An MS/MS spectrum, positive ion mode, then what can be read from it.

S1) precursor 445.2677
86.097:42[C5H12N+] 105.034:7[C7H5O+] 130.051:5[C5H8NO3+] 148.060:13 149.062:7[C9H9O2+] 163.079:7 185.131:9 199.182:40[C11H23N2O+] 200.185:7 219.098:28[C8H15N2O5+] 227.174:8[C12H23N2O2+] 233.079:100[C8H13N2O6+] 234.081:9 263.109:5
Best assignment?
C20H37N4O7+; most likely C20H36N4O7 as [M+H]+. No structure assigned. A better scan would help confirm this. Retention time: 1.8 min.

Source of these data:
Species: Homo sapiens
Mass spectrometer: maXis
Study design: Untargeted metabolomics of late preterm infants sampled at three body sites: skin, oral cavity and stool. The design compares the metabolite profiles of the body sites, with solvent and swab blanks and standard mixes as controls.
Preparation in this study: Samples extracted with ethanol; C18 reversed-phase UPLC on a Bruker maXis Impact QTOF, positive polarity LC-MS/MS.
Method: C18 RP-UPLC maXis Impact positive mode
Clinical group: healthy late preterm infant
Material: oral cavity swab
